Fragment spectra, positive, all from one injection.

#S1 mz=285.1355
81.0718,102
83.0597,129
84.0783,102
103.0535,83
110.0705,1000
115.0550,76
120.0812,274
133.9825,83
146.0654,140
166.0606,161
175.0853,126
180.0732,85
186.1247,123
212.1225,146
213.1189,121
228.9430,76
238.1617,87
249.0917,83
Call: C15H17N4O2+; most likely C15H16N4O2 as [M+H]+. No structure assigned. This scan alone may not settle the call. (p = 0.72). RT = 1.9 min.
Peak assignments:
175.0853 C10H11N2O+
166.0606 C7H8N3O2+
120.0812 C8H10N+
110.0705 C5H8N3+
103.0535 C8H7+
83.0597 C4H7N2+
Possible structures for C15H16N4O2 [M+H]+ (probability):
CYCLO(-HIS-PHE), O=C1NC(Cc2cnc[nH]2)C(=O)NC1Cc1ccccc1 (0.30)
other (0.70)

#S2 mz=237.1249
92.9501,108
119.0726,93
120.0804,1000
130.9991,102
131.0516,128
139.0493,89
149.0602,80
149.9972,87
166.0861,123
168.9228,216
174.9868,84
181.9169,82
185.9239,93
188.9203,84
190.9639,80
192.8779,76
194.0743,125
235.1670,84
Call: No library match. Formula: undetermined. Low-mass fragments fit 120.0804 C8H10N+. Often a marker: 120.0804 (phenylalanine immonium); isomers are possible. RT = 1.9 min

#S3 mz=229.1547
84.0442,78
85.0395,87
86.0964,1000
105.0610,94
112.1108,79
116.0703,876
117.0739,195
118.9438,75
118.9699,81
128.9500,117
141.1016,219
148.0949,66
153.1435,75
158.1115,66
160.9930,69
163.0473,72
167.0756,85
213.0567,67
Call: C11H21N2O3+; most likely C11H20N2O3 as [M+H]+. No structure assigned. Likely class: Carboxylic acids and derivatives. (p = 0.88). RT = 2.0 min.
Peak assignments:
141.1016 C7H13N2O+ (loss of C4H8O2)
116.0703 C5H10NO2+
86.0964 C5H12N+
85.0395 C3H5N2O+
84.0442 C4H6NO+
Possible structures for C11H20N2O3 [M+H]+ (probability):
Leucylproline, CC(C)CC(N)C(=O)N1CCCC1C(=O)O (0.14)
H-Ile-Pro-OH, CCC(C)C(N)C(=O)N1CCCC1C(=O)O (0.12)
other (0.74)

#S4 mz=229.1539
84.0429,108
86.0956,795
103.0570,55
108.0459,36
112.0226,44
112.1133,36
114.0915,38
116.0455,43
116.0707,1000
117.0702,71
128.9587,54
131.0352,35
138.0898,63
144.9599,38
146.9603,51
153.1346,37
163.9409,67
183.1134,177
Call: C11H21N2O3+; most likely C11H20N2O3 as [M+H]+. No structure assigned. Likely class: Carboxylic acids and derivatives. This scan alone may not settle the call. (p = 0.81). RT = 2.0 min.
Peak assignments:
183.1134 C9H15N2O2+ (loss of C2H6O)
117.0702 C9H9+
116.0707 C5H10NO2+
86.0956 C5H12N+

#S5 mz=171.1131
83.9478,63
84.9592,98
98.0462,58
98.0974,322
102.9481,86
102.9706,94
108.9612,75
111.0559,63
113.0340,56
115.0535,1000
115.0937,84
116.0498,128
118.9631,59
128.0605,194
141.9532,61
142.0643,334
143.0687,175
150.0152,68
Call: Tentative composition C8H15N2O2+. Much of the strong signal is not assigned to this ion. RT = 2.1 min

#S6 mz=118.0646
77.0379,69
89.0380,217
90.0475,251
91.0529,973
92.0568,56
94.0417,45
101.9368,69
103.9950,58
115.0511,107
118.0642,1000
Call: Composition C8H8N+; not identified further. This scan alone may not settle the call. RT = 2.1 min

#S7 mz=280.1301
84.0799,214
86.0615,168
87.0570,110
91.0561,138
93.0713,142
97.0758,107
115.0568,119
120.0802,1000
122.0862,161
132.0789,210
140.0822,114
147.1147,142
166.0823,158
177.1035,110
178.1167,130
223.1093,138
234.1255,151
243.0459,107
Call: Composition C13H18N3O4+; not identified further. This scan alone may not settle the call. RT = 2.1 min

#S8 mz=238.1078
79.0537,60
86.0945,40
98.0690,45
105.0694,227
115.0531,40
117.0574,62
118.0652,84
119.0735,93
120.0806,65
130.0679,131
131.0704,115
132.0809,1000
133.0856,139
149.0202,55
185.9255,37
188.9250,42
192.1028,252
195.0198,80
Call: [M+H]+ of C12H15NO4; a weak lead is 2-[(2-methoxyacetyl)amino]-3-phenylpropanoic acid, COCC(=O)NC(Cc1ccccc1)C(=O)O or something close to it. Likely class: Carboxylic acids and derivatives. (p = 0.51). RT = 2.1 min.
Peak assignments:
132.0809 C9H10N+
131.0704 C6H11O3+
120.0806 C8H10N+
118.0652 C8H8N+
115.0531 C9H7+
105.0694 C8H9+
79.0537 C6H7+
Possible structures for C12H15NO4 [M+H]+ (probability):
2-[(2-methoxyacetyl)amino]-3-phenylpropanoic acid, COCC(=O)NC(Cc1ccccc1)C(=O)O (0.34)
N-lactoyl-phenylalanine, CC(O)C(=O)NC(Cc1ccccc1)C(=O)O (0.05)
other (0.61)

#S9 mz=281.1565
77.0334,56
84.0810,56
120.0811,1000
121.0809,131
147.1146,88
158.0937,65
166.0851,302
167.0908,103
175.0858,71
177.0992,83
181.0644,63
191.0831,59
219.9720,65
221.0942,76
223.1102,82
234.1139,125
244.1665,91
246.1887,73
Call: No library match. Formula: undetermined. RT = 2.2 min

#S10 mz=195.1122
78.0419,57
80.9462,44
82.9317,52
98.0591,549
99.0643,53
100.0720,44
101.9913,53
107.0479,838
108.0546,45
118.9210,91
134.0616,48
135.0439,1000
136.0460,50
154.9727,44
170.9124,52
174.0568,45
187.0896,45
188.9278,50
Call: Composition C10H15N2O2+; not identified further. This scan alone may not settle the call. (p = 0.97). RT = 2.2 min.
Peak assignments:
135.0439 C8H7O2+ (loss of C2H8N2)
107.0479 C7H7O+ (loss of C3H8N2O)
98.0591 C5H8NO+ (loss of C5H7NO)

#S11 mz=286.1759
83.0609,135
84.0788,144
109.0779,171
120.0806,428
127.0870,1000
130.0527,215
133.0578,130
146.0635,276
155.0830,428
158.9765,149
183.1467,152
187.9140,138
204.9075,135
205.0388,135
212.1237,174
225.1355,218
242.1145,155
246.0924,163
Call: Composition C13H24N3O4+; not identified further. This scan alone may not settle the call. RT = 2.2 min

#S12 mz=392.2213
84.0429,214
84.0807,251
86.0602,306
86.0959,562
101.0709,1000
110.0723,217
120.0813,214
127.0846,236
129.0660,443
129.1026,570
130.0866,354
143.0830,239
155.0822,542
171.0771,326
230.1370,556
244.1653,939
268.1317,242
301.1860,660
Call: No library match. Formula: undetermined. Low-mass fragments fit 130.0866 C6H12NO2+, 129.1026 C6H13N2O+, 120.0813 C8H10N+, 101.0709 C4H9N2O+, 86.0959 C5H12N+, 86.0602 C4H8NO+, 84.0807 C5H10N+. Often a marker: 120.0813 (phenylalanine immonium), 86.0959 (leucine or isoleucine immonium), 84.0807 (lysine or pipecolate immonium); isomers are possible. RT = 2.3 min

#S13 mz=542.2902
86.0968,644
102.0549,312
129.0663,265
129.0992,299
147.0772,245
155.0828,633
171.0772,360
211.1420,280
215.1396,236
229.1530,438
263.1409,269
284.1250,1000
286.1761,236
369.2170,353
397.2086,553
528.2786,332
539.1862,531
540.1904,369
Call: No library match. Formula: undetermined. Low-mass fragments fit 102.0549 C4H8NO2+, 86.0968 C5H12N+. Often a marker: 86.0968 (leucine or isoleucine immonium); isomers are possible. RT = 2.6 min

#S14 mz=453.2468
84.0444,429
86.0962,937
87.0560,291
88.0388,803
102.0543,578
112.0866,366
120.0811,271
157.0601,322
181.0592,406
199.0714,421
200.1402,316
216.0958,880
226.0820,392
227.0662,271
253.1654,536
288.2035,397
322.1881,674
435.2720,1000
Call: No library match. Formula: undetermined. Low-mass fragments fit 157.0601 C6H9N2O3+, 120.0811 C8H10N+, 112.0866 C5H10N3+, 102.0543 C4H8NO2+, 88.0388 C3H6NO2+, 86.0962 C5H12N+, 84.0444 C4H6NO+. Often a marker: 120.0811 (phenylalanine immonium), 86.0962 (leucine or isoleucine immonium), 84.0444 (glutamate or glutamine fragment); isomers are possible. RT = 2.6 min

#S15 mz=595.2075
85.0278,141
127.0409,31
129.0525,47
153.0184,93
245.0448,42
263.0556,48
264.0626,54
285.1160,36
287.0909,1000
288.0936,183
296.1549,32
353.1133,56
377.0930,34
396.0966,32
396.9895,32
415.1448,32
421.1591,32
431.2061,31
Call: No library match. Formula candidates: C34H31N2O8+ (89% of fragment height). Low-mass fragments fit 85.0278 C4H5O2+. RT = 3.3 min

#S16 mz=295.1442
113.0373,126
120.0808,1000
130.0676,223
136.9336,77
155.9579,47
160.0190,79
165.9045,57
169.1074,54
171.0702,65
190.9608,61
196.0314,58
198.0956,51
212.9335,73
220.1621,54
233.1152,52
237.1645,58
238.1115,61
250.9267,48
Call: C18H19N2O2+; most likely C18H18N2O2 as [M+H]+. No structure assigned. (p = 0.76). RT = 3.5 min.
Peak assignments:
120.0808 C8H10N+

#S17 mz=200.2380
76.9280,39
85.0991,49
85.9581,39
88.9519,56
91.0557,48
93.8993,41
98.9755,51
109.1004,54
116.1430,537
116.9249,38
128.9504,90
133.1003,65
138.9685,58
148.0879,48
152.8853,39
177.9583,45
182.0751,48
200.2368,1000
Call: Composition C13H30N+; not identified further. This scan alone may not settle the call. (p = 0.93). RT = 3.8 min.
Peak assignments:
200.2368 C13H30N+ (precursor)
116.1430 C7H18N+ (loss of C6H12)

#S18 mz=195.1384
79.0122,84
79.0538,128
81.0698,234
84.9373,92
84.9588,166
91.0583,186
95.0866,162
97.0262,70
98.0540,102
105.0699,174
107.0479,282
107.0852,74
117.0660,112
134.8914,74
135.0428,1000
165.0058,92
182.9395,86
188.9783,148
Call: Tentative composition C12H19O2+. Much of the strong signal is not assigned to this ion. RT = 4.1 min

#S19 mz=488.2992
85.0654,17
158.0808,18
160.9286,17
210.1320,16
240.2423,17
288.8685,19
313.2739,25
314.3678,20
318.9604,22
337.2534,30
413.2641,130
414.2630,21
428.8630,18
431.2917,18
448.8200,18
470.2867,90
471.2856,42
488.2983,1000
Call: [M+Na]+ of C26H43NO6; a weak lead is glycocholic acid, CC(CCC(=O)NCC(=O)O)C1CCC2C3C(O)CC4CC(O)CCC4(C)C3CC(O)C12C or something close to it. RT = 4.2 min

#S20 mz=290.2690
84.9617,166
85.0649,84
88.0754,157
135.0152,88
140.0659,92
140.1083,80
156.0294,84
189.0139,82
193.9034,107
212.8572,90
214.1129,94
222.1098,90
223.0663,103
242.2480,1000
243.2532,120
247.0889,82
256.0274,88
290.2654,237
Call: Tentative composition C16H36NO3+. (p = 0.84). RT = 4.5 min.
Peak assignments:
290.2654 C16H36NO3+ (precursor)
242.2480 C15H32NO+ (loss of CH4O2)
88.0754 C4H10NO+
85.0649 C5H9O+

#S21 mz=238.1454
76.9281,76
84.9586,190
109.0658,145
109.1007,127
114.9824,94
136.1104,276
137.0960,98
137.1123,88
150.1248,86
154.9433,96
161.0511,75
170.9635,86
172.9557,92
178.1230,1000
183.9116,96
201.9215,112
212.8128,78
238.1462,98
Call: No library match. Formula: undetermined. Losses from the precursor: C2H4O2 to 178.1230. Low-mass fragments fit 137.0960 C9H13O+. RT = 4.5 min

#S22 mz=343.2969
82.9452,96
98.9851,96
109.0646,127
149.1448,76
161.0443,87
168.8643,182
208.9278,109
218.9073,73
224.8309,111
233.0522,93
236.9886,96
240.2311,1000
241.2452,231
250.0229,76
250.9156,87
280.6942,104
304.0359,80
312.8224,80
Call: Composition C19H39N2O3+; not identified further. This scan alone may not settle the call. (p = 0.95). RT = 4.5 min.
Peak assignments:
240.2311 C15H30NO+
109.0646 C7H9O+

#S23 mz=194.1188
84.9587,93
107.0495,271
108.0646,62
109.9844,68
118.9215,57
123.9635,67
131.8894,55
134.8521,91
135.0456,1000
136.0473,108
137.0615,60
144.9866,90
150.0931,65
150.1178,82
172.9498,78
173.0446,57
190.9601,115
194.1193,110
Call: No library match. Formula: undetermined. Losses from the precursor: C3H9N to 135.0456. Low-mass fragments fit 107.0495 C7H7O+. RT = 4.5 min

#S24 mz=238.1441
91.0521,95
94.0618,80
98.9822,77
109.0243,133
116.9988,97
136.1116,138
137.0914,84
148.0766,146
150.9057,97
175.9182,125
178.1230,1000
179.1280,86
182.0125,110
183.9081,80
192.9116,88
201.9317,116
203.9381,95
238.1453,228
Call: Tentative composition C13H20NO3+. (p = 0.79). RT = 4.6 min.
Peak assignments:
238.1453 C13H20NO3+ (precursor)
178.1230 C11H16NO+ (loss of C2H4O2)
136.1116 C9H14N+

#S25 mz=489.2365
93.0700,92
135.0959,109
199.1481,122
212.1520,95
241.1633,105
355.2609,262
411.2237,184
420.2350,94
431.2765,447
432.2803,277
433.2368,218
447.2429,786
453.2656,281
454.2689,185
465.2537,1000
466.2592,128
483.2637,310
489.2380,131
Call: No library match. Formula: undetermined. Low-mass fragments fit 93.0700 C7H9+. RT = 4.9 min

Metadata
Source: Lactobacillus gasseri
Mass spectrometer: maXis
Extract: methanol
Medium: fecal culture medium with bile salts
Strain: Lactobacillus gasseri EX336960VC15
Material: bacterial culture
Method: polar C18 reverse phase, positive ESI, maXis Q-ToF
Time: 72 h anaerobic incubation
Title: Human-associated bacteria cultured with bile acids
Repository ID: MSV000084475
